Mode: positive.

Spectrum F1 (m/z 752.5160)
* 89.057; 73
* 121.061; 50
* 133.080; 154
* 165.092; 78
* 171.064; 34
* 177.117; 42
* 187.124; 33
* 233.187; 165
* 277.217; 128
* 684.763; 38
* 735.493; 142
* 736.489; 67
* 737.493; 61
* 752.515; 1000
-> Best ion formula, uncertain: C38H74NO13+. A better scan would help confirm this. It comes off at 9.3 min.

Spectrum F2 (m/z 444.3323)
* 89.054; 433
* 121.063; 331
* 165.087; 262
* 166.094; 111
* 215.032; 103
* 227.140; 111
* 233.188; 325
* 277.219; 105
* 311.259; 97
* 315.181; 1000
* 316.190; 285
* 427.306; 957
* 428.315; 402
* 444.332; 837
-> Likely CC(C)(C)CC(C)(C)c1ccc(OCCOCCOCCOCCOCCO)cc1 (C24H42O6, [M+NH4]+). A better scan would help confirm this. It comes off at 9.3 min.
Possible structures for C24H42O6 [M+NH4]+ (probability): CC(C)(C)CC(C)(C)c1ccc(OCCOCCOCCOCCOCCO)cc1 (72%) | something else (28%)
Peaks: 233.188: C16H25O+ (*CCOc1ccc(C(C)(C)CC(C)(C)C)cc1) | 315.181: C16H27O6+ (*c1ccc(OCCOCCOCCOCCOCCO)cc1) | 427.306: C24H43O6+ (loss of NH3) | 444.332: C24H46NO6+ (precursor)

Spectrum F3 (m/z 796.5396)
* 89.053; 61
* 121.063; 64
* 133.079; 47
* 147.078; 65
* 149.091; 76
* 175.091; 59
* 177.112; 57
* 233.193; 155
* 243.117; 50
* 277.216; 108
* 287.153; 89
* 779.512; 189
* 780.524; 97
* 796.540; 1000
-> Best ion formula, uncertain: C40H78NO14+. A better scan would help confirm this. It comes off at 9.3 min.

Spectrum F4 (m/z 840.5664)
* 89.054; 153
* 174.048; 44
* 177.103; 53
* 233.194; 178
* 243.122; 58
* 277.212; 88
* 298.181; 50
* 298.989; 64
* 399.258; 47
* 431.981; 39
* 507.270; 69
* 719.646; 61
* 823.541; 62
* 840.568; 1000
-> Best ion formula, uncertain: C42H82NO15+. A better scan would help confirm this. It comes off at 9.3 min.

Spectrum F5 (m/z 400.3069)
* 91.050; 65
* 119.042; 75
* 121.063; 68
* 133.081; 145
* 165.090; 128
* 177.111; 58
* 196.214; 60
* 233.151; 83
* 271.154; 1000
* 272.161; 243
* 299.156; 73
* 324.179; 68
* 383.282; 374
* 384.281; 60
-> Best ion formula, uncertain: C22H42NO5+. It comes off at 9.4 min.
Peaks: 165.090: C10H13O2+ | 271.154: C14H23O5+ (loss of C8H19N)

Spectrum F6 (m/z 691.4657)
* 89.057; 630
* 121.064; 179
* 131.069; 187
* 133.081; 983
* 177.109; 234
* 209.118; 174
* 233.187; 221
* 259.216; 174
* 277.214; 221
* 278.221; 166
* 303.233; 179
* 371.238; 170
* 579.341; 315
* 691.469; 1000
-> No confident formula. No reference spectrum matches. It comes off at 9.5 min.

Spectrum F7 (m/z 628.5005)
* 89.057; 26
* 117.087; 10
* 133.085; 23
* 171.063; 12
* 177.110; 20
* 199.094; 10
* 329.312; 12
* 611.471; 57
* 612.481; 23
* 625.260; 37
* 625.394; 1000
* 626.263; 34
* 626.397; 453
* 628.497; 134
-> C32H70NO10+; most likely C32H66O10 as [M+NH4]+. No structure assigned. Some main peaks are unassigned, so the spectrum may be mixed. It comes off at 9.5 min.

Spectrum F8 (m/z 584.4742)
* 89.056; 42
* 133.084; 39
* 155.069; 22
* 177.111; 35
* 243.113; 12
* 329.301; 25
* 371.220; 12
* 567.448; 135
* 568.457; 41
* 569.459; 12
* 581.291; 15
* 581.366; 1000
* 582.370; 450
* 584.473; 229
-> C30H66NO9+; most likely C30H62O9 as [M+NH4]+. No structure assigned. Some main peaks are unassigned, so the spectrum may be mixed. It comes off at 9.5 min.

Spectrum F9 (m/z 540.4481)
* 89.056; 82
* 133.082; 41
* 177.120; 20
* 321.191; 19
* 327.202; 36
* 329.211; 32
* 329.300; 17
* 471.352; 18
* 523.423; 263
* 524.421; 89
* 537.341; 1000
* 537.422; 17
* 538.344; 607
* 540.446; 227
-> Best ion formula, uncertain: C28H62NO8+. Some main peaks are unassigned, so the spectrum may be mixed. It comes off at 9.6 min.

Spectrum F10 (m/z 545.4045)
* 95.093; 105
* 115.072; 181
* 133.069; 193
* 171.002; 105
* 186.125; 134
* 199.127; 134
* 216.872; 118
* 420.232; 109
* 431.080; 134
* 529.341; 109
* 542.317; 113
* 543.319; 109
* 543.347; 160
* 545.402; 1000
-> Best ion formula, uncertain: C28H58NaO8+. This ion alone may not settle the call. Some main peaks are unassigned, so the spectrum may be mixed. It comes off at 9.6 min.

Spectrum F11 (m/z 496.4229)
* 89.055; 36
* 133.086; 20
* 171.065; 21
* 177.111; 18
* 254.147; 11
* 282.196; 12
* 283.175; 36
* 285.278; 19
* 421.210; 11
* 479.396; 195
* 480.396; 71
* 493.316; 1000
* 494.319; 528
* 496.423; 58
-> C26H58NO7+; most likely C26H54O7 as [M+NH4]+. No structure assigned. Some main peaks are unassigned, so the spectrum may be mixed. It comes off at 9.6 min.

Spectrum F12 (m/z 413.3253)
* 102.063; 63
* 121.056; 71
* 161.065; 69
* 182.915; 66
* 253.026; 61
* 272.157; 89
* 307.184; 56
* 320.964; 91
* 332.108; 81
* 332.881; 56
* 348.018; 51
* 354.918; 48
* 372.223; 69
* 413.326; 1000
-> Best ion formula, uncertain: C22H46NaO5+. This ion alone may not settle the call. It comes off at 9.7 min.

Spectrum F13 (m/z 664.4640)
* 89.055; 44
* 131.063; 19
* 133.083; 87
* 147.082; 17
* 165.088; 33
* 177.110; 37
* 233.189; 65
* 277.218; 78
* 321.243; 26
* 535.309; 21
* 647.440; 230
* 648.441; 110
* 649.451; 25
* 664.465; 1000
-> Composition C34H66NO11+; not identified further. A better scan would help confirm this. It comes off at 9.7 min.

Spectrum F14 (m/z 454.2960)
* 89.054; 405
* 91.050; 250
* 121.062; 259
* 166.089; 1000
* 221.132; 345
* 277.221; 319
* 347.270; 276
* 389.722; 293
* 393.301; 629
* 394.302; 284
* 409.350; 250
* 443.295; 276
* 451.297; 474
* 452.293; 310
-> Best ion formula, uncertain: C28H40NO4+. Some main peaks are unassigned, so the spectrum may be mixed. It comes off at 9.8 min.

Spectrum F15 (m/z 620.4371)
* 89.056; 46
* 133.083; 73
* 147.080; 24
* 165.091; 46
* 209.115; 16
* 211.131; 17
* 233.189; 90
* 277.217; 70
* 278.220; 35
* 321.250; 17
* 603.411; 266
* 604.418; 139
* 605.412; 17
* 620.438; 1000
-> Tentatively Igepal CA, CC(C)(C)CC(C)(C)c1ccc(OCCOCCOCCOCCOCCOCCOCCOCCOCCO)cc1 (C32H58O10, [M+NH4]+). Class: Benzene and substituted derivatives. It comes off at 9.8 min.
Possible structures for C32H58O10 [M+NH4]+ (probability): Igepal CA, CC(C)(C)CC(C)(C)c1ccc(OCCOCCOCCOCCOCCOCCOCCOCCOCCO)cc1 (57%) | CCCCCCCCc1ccc(OCCOCCOCCOCCOCCOCCOCCOCCOCCO)cc1 (13%) | something else (30%)
Peaks: 147.080: C10H11O+ | 165.091: C10H13O2+ | 209.115: C12H17O3+ | 211.131: C12H19O3+ | 233.189: C16H25O+ | 277.217: C18H29O2+ | 603.411: C32H59O10+ (loss of NH3) | 620.438: C32H62NO10+ (precursor)

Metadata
Organism: Citrus sinensis
MS platform: maXis 4G
Sample: extract: ethanol (100%); material: leaf
Title: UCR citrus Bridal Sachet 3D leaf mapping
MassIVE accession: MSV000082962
